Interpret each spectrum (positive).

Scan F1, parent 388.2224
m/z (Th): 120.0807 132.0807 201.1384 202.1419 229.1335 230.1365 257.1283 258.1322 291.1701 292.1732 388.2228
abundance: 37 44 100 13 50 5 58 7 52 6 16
assignment: [C8H10N+] [C9H10N+] [C13H17N2+] - [C14H17N2O+] - [C15H17N2O2+] - [C16H23N2O3+] - [C21H30N3O4+ (precursor)]
Assignment: Likely formula C21H29N3O4 ([M+H]+, ion C21H30N3O4+). Confidence 0.87. Elutes at 206 s.

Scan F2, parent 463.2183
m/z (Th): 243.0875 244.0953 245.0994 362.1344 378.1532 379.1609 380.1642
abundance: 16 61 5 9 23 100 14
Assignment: Formula candidates: C22H31N4O7+ (84% of fragment height). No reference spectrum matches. Elutes at 207 s.

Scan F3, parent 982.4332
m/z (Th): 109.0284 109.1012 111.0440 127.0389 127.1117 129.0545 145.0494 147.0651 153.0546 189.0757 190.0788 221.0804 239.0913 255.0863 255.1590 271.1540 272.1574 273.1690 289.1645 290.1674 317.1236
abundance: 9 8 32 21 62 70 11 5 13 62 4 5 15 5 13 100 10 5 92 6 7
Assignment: Low-mass fragments fit 153.0546 C8H9O3+, 129.0545 C6H9O3+, 127.1117 C8H15O+, 127.0389 C6H7O3+, 111.0440 C6H7O2+, 109.1012 C8H13+, 109.0284 C6H5O2+. No confident formula. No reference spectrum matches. Elutes at 212 s.

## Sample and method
Sample origin: Pseudomonas sp. NP10-3
Acquired on: Q Exactive
Study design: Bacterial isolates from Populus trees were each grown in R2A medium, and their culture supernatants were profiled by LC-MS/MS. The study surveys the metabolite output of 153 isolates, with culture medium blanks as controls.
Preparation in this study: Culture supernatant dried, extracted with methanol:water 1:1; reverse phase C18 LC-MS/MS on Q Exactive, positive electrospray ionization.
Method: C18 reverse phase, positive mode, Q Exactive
Extract: methanol-water (1:1)
Strain: Pseudomonas sp. NP10-3
Medium: R2A
Material: culture supernatant
Data set: Populus trees 153 microbial isolates
Keywords: Populus tree, Plant-microbiome
